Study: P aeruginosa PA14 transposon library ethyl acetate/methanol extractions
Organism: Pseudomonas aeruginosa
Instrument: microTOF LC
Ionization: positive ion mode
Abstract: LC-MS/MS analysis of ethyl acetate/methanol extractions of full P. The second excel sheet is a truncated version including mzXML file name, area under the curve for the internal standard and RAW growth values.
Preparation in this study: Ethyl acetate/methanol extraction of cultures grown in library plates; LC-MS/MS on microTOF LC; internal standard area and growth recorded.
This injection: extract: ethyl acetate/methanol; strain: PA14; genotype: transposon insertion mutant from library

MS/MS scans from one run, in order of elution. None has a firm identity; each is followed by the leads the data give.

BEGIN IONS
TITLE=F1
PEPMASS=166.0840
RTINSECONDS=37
77.034 184
84.959 144
91.052 188
93.064 59
95.049 140 C6H7O+ loss of C3H5NO
103.052 999 C8H7+ loss of CH5NO2
105.044 55
119.069 40
120.079 751 C8H10N+ loss of CH2O2
121.084 89
END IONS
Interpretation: Ion C9H12NO2+, likely [M+H]+ of C9H11NO2; structure open. Confidence 0.87.
Chance of each structure for C9H11NO2 [M+H]+: Phenylalanine, NC(Cc1ccccc1)C(=O)O: 29% | something else: 71%

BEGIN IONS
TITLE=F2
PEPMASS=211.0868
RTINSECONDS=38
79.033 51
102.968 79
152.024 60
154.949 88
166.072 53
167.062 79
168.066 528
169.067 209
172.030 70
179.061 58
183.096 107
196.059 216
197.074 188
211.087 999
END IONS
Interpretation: Likely Pyocyanin, C[n+]1c2ccccc2nc2c([O-])cccc21 (C13H10N2O, [M+H]+).

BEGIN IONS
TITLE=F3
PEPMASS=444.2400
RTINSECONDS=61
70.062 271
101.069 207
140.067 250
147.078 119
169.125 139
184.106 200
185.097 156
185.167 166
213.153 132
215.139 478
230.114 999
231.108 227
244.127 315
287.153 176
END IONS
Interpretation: Best ion formula, uncertain: C25H34NO6+. The call may need more than this one scan.

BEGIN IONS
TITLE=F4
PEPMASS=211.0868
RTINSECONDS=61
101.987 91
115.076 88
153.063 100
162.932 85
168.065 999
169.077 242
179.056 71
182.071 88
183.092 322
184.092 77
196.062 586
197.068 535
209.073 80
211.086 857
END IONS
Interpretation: Best ion formula, uncertain: C13H11N2O+. A better scan would help confirm this.

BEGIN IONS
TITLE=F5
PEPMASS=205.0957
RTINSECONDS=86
91.053 173 C7H7+
115.054 440 C9H7+ loss of C2H6N2O2
117.057 328
118.064 999 C8H8N+ (*c1c[nH]c2ccccc12)
119.065 141
130.066 326 C9H8N+ indolylmethyl (quinolinium)
132.080 180 C9H10N+ (*Cc1c[nH]c2ccccc12)
142.063 306 C10H8N+ loss of CH5NO2
143.071 571
144.076 603
146.060 787 C9H8NO+ loss of C2H5NO
159.091 271 C10H11N2+ tryptophan immonium
170.059 382 C11H8NO+ loss of H2O + NH3
188.069 192 C11H10NO2+ loss of NH3
END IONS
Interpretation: Likely Tryptophan, NC(Cc1c[nH]c2ccccc12)C(=O)O (C11H12N2O2, [M+H]+). Likely class: Indoles and derivatives. Confidence 0.71.
Chance of each structure for C11H12N2O2 [M+H]+: Tryptophan, NC(Cc1c[nH]c2ccccc12)C(=O)O: 71% | something else: 29%

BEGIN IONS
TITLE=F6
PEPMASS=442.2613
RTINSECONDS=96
69.051 31
70.062 104
86.095 160 C5H12N+
87.099 49
133.059 62
169.141 42
173.127 45
185.164 208 C10H21N2O+
213.089 234
214.093 37
230.111 999
231.114 115
233.068 197 C10H9N4O3+
244.128 139
END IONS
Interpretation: Ion C20H36N5O6+, likely [M+H]+ of C20H35N5O6; structure open. Confidence 0.78.
Chance of each structure for C20H35N5O6 [M+H]+: CCC(C)C(N)C(=O)NC(C(=O)N1CCCC1C(=O)NC(CC(N)=O)C(=O)O)C(C)C (in silico): 10% | CC(C)CC(N)C(=O)NC(C(=O)N1CCCC1C(=O)NC(CC(N)=O)C(=O)O)C(C)C (in silico): 5% | something else: 85%

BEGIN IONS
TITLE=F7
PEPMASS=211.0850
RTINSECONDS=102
142.053 24
166.068 17
167.056 19
168.068 833
169.069 112
170.088 15
181.076 35 C12H9N2+ loss of CH2O
182.082 45
183.091 213 C12H11N2+ loss of CO
184.095 53
196.062 355
197.067 58
198.073 22
211.087 999 C13H11N2O+ precursor
END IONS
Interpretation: Likely Pyocyanin, C[n+]1c2ccccc2nc2c([O-])cccc21 (C13H10N2O, [M+H]+). Likely class: Diazanaphthalenes. Confidence 0.89.
Chance of each structure for C13H10N2O [M+H]+: Pyocyanin, C[n+]1c2ccccc2nc2c([O-])cccc21: 89% | something else: 11%

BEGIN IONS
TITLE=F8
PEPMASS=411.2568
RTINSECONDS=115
70.062 85
72.079 32
116.070 190 C5H10NO2+
171.149 119 C9H19N2O+
197.125 12
199.144 41 C10H19N2O2+
213.124 999 C10H17N2O3+
214.125 146
END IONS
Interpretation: [M+H]+ of C20H34N4O5; probably CC(C)C(N)C(=O)NC(C(=O)N1CCCC1C(=O)N1CCCC1C(=O)O)C(C)C or a near isomer. Likely class: Polypeptides. Confidence 0.76.
Chance of each structure for C20H34N4O5 [M+H]+: CC(C)C(N)C(=O)NC(C(=O)N1CCCC1C(=O)N1CCCC1C(=O)O)C(C)C: 76% | something else: 24%

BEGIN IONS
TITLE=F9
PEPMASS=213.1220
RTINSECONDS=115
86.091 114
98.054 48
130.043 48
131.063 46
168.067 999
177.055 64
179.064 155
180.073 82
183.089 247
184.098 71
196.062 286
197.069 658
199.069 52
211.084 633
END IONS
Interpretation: Best ion formula, uncertain: C10H17N2O3+. Possibly formed in the source. Some main peaks are unassigned, so the spectrum may be mixed.

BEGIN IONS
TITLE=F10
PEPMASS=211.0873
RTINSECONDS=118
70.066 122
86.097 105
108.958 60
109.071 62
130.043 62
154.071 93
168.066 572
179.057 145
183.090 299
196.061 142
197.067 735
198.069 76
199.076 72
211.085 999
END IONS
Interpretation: Best ion formula, uncertain: C13H11N2O+. A better scan would help confirm this.

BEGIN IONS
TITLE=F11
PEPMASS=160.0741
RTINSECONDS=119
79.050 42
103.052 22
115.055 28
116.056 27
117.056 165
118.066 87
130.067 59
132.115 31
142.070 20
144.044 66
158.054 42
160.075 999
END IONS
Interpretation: Best ion formula, uncertain: C8H11NNaO+. A better scan would help confirm this.

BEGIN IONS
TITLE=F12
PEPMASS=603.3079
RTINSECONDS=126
147.074 207
169.132 157
170.138 66
197.127 244 C10H17N2O2+
227.099 55 C5H15N4O6+
231.101 71
233.130 117
244.130 999 C10H18N3O4+
245.131 123
261.123 94 C14H17N2O3+
360.190 59
407.193 130
504.244 80 C24H34N5O7+ loss of C5H9NO
603.310 118 C29H43N6O8+ precursor
END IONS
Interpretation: [M+H]+ of C29H42N6O8; probably CC(C)C(N)C(=O)N1CCCC1C(=O)NC(Cc1ccc(O)cc1)C(=O)N1CCCC1C(=O)NC(CCC(N)=O)C(=O)O or a near isomer. Likely class: Polypeptides. Confidence 0.76.
Chance of each structure for C29H42N6O8 [M+H]+: CC(C)C(N)C(=O)N1CCCC1C(=O)NC(Cc1ccc(O)cc1)C(=O)N1CCCC1C(=O)NC(CCC(N)=O)C(=O)O: 76% | something else: 24%

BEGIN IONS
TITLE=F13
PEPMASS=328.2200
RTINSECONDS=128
70.064 199 C4H8N+
72.081 195 C4H10N+
86.091 284
144.052 110
169.125 116
183.149 191 C10H19N2O+
184.150 95
185.164 296 C10H21N2O+
208.110 116
213.125 154 C10H17N2O3+
215.139 784 C10H19N2O3+
216.142 152
229.155 999 C11H21N2O3+ loss of C5H9NO
322.177 128
END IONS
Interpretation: Best ion formula, uncertain: C16H30N3O4+. Confidence 0.58.
Chance of each structure for C16H29N3O4 [M+H]+: Diprotin B, CC(C)CC(NC(=O)C1CCCN1C(=O)C(N)C(C)C)C(=O)O: 22% | CCC(C)C(NC(=O)C1CCCN1C(=O)C(N)C(C)C)C(=O)O: 4% | Leu-Val-Pro, CC(C)CC(N)C(=O)NC(C(=O)N1CCCC1C(=O)O)C(C)C: 4% | something else: 70%

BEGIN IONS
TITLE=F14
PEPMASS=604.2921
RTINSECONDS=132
136.076 232 C8H10NO+
169.133 464 C9H17N2O+
197.125 380 C5H17N4O4+
227.102 761 C10H15N2O4+
229.120 153
233.128 476 C13H17N2O2+
244.128 152 C10H18N3O4+
245.117 131 C15H17O3+
261.124 999 C14H17N2O3+
326.169 593
327.170 165
360.194 375
441.237 176
489.233 532 C24H33N4O7+
END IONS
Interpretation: [M+H]+ of C29H41N5O9; probably beta-casochemotide-1, CC(C)C(NC(=O)C1CCCN1C(=O)C(N)Cc1ccc(O)cc1)C(=O)NC(CCC(=O)O)C(=O)N1CCCC1C(=O)O or a near isomer. Likely class: Polypeptides. Confidence 0.73.
Chance of each structure for C29H41N5O9 [M+H]+: beta-casochemotide-1, CC(C)C(NC(=O)C1CCCN1C(=O)C(N)Cc1ccc(O)cc1)C(=O)NC(CCC(=O)O)C(=O)N1CCCC1C(=O)O: 73% | something else: 27%

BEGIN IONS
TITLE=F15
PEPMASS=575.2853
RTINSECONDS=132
120.081 183 C8H10N+
183.145 124
198.123 218 C9H16N3O2+
216.103 175 C13H14NO2+
217.132 781
218.141 157
226.118 319 C10H16N3O3+
234.108 169 C8H16N3O5+
245.129 523 C14H17N2O2+
314.129 215
323.171 204
331.160 443
428.214 999
429.215 195
END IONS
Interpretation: [M+H]+ of C27H38N6O8; probably NC(=O)CCC(NC(=O)C1CCCN1C(=O)C1CCCN1C(=O)C(N)Cc1ccccc1)C(=O)NC(CO)C(=O)O or a near isomer. Likely class: Polypeptides. Confidence 0.73.
Chance of each structure for C27H38N6O8 [M+H]+: NC(=O)CCC(NC(=O)C1CCCN1C(=O)C1CCCN1C(=O)C(N)Cc1ccccc1)C(=O)NC(CO)C(=O)O: 73% | something else: 27%

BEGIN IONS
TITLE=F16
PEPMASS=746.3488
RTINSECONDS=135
195.067 140
217.134 740 C13H17N2O+
218.142 125
226.157 206
244.164 999 C11H22N3O3+
245.134 150
259.074 269
328.123 122
475.197 181
486.275 108
488.289 159
682.352 333
683.356 299
746.358 348 C35H52N7O9S+ precursor
END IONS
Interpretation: Best ion formula, uncertain: C35H52N7O9S+. A better scan would help confirm this. Confidence 0.62.
Chance of each structure for C35H51N7O9S [M+H]+: CS(=O)CCC(NC(=O)C1CCC(=O)N1)C(=O)N1CCCC1C(=O)NC(Cc1ccccc1)C(=O)N1CCCC1C(=O)NC(CCCCN)C(=O)O (in silico): 12% | something else: 88%

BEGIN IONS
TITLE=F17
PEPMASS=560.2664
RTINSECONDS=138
120.080 41 C8H10N+
141.103 100 C7H13N2O+
169.095 329
217.135 53 C13H17N2O+
227.097 27
245.114 999 C10H17N2O5+
246.119 108
271.138 24
298.157 40
316.167 49
360.191 27
392.182 79
393.185 24
560.264 21
END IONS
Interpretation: [M+H]+ of C27H37N5O8; probably CC(N)C(=O)N1CCCC1C(=O)NC(Cc1ccccc1)C(=O)N1CCCC1C(=O)NC(CCC(=O)O)C(=O)O or a near isomer. Likely class: Polypeptides. Confidence 0.77.
Chance of each structure for C27H37N5O8 [M+H]+: CC(N)C(=O)N1CCCC1C(=O)NC(Cc1ccccc1)C(=O)N1CCCC1C(=O)NC(CCC(=O)O)C(=O)O: 77% | something else: 23%

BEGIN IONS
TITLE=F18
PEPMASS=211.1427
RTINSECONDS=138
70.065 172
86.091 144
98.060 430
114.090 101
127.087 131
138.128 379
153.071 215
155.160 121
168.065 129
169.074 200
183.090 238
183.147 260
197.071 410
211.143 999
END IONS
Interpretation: [M+H]+ of C11H18N2O2; a weak lead is Cyclo(proline-leucine), CC(C)CC1NC(=O)C2CCCN2C1=O or something close to it.

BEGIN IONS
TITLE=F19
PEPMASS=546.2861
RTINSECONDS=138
116.070 254 C5H10NO2+
136.073 129
143.118 157 C7H15N2O+
169.132 61
171.111 60
203.071 52 C12H11O3+
217.120 57
233.127 999
234.132 106
261.124 671 C14H17N2O3+
262.130 85
268.161 72 C8H22N5O5+
279.132 233
376.190 152
END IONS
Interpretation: [M+H]+ of C27H39N5O7; a weak lead is CC(N)C(=O)NC(C(=O)N1CCCC1C(=O)NC(Cc1ccc(O)cc1)C(=O)N1CCCC1C(=O)O)C(C)C or something close to it. Likely class: Polypeptides. Confidence 0.61.
Chance of each structure for C27H39N5O7 [M+H]+: CC(N)C(=O)NC(C(=O)N1CCCC1C(=O)NC(Cc1ccc(O)cc1)C(=O)N1CCCC1C(=O)O)C(C)C: 61% | something else: 39%

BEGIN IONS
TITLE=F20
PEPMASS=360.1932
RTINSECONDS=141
70.064 223 C4H8N+
86.091 150
103.052 105 C3H7N2O2+
104.053 128 C4H10NS+
116.070 203 C5H10NO2+
120.082 185 C8H10N+
166.082 128 C4H12N3O4+
192.088 125
201.110 215
212.098 125
213.125 466
214.111 188
229.151 999
230.156 180
END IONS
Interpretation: Best ion formula, uncertain: C16H30N3O4S+. A better scan would help confirm this. Confidence 0.68.
Chance of each structure for C16H29N3O4S [M+H]+: Met-Pro-Ile, CCC(C)C(NC(=O)C1CCCN1C(=O)C(N)CCSC)C(=O)O: 24% | Met-Pro-Leu, CSCCC(N)C(=O)N1CCCC1C(=O)NC(CC(C)C)C(=O)O: 4% | CSCCC(N)C(=O)N1CCC(C(=O)NC(C(=O)O)C(C)C)CC1: 3% | something else: 69%

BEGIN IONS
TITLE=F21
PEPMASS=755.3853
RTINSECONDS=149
167.076 47
184.111 65 C13H14N+
211.145 58 C11H19N2O2+
212.104 599 C9H14N3O3+
213.106 82
229.154 999
230.157 103
264.126 65 C15H14N5+
309.148 76
316.149 53
325.196 48
343.199 142
440.251 560
441.255 119
END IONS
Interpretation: Ion C33H55N8O12+, likely [M+H]+ of C33H54N8O12; structure open. Confidence 0.86.

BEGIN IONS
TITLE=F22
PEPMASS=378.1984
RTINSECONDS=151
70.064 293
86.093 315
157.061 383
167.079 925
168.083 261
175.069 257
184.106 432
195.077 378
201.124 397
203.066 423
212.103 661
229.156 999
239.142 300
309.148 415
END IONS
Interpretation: Probably not a sample metabolite as such: magnesium adduct ion, MgC18H30N2O5+. Confidence 0.60.

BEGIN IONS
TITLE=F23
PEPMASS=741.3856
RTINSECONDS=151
155.078 190
183.148 258 C10H19N2O+
217.133 211 C13H17N2O+
230.116 999
245.129 230
252.135 289 C12H18N3O3+
302.150 195
337.223 450
338.225 206
365.218 390
484.292 593
512.288 536
513.280 189
741.396 354 C36H53N8O9+ precursor
END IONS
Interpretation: [M+H]+ of C36H52N8O9; a weak lead is CCC(C)C(NC(=O)C1CCCN1C(=O)CNC(=O)C1CCCN1C(=O)C(N)Cc1ccccc1)C(=O)N1CCCC1C(=O)NC(CC(N)=O)C(=O)O or something close to it. Likely class: Polypeptides. Confidence 0.67.
Chance of each structure for C36H52N8O9 [M+H]+: CCC(C)C(NC(=O)C1CCCN1C(=O)CNC(=O)C1CCCN1C(=O)C(N)Cc1ccccc1)C(=O)N1CCCC1C(=O)NC(CC(N)=O)C(=O)O: 67% | something else: 33%

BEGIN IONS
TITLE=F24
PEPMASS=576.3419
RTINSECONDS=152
110.072 111 C5H8N3+
116.073 66
178.134 252 C10H16N3+
183.147 452
211.145 900 C11H19N2O2+
212.139 68 C10H18N3O2+
223.156 999
224.151 109
229.154 128 C11H21N2O3+
251.150 813
252.157 72
326.208 270
327.206 78
461.284 78
END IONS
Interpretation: Best ion formula, uncertain: C29H46N5O7+. This ion alone may not settle the call. Confidence 0.89.

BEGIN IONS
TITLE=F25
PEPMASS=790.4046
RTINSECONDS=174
155.080 107 C7H11N2O2+
217.134 64 C13H17N2O+
229.154 677 C11H21N2O3+
233.129 204 C13H17N2O2+
261.125 185
286.177 189
337.223 64
383.228 999
384.228 165
390.180 70
408.193 104
530.298 79
562.264 80
627.347 59
END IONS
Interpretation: [M+H]+ of C41H55N7O9; a weak lead is CCC(C)C(NC(=O)C1CCCN1C(=O)CNC(=O)C1CCCN1C(=O)C(Cc1ccccc1)NC(=O)C1CCCN1C(=O)C(N)Cc1ccc(O)cc1)C(=O)O or something close to it. Confidence 0.67.
Chance of each structure for C41H55N7O9 [M+H]+: CCC(C)C(NC(=O)C1CCCN1C(=O)CNC(=O)C1CCCN1C(=O)C(Cc1ccccc1)NC(=O)C1CCCN1C(=O)C(N)Cc1ccc(O)cc1)C(=O)O: 67% | CC(C)CC(NC(=O)C1CCCN1C(=O)CNC(=O)C1CCCN1C(=O)C(Cc1ccccc1)NC(=O)C1CCCN1C(=O)C(N)Cc1ccc(O)cc1)C(=O)O (in silico): 3% | something else: 30%

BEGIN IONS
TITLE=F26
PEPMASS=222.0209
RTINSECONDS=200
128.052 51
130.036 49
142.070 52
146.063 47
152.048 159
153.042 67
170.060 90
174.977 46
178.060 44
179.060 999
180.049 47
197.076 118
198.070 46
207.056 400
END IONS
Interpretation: Likely metal adduct ion. A better scan would help confirm this. Confidence 0.57.

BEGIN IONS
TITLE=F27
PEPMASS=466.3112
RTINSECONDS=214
159.117 201 C12H15+
183.114 195
197.130 163
199.148 185 C15H19+
209.130 413 C16H17+
211.150 223 C16H19+
213.162 573 C16H21+
225.160 288
227.165 261 C13H23O3+
319.238 386
337.257 999 C17H37O6+
338.255 312 C16H36NO6+
412.286 825 C26H38NO3+ loss of 3 H2O
413.287 372
END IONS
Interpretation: [M+H]+ of C26H43NO6; a weak lead is glycocholic acid, CC(CCC(=O)NCC(=O)O)C1CCC2C3C(O)CC4CC(O)CCC4(C)C3CC(O)C12C or something close to it. Confidence 0.58.

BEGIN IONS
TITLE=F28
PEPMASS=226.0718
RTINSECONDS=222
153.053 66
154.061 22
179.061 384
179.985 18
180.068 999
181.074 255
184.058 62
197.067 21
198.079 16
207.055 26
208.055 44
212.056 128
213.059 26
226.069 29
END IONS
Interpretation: Likely phenazine-1-carboxylic acid, O=C(O)c1cccc2nc3ccccc3nc12 (C13H8N2O2, [M+H]+). What was isolated is the M+1 isotope of that ion. Confidence 0.76.

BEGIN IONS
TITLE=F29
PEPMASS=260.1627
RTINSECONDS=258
133.053 17
146.060 48 C9H8NO+
147.066 127
162.055 19
174.054 25 C10H8NO2+ loss of C6H14
175.063 532
176.067 98
186.054 225
187.057 41
188.068 52
189.075 28
202.087 27 C12H12NO2+ loss of C4H10
258.151 151
260.165 999 C16H22NO2+ precursor
END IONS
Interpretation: Ion C16H22NO2+, likely [M+H]+ of C16H21NO2; structure open. Confidence 0.77.
Chance of each structure for C16H21NO2 [M+H]+: 2-heptyl-3-hydroxy-4(1H)-Quinolone, CCCCCCCc1nc2ccccc2c(O)c1O: 38% | something else: 62%
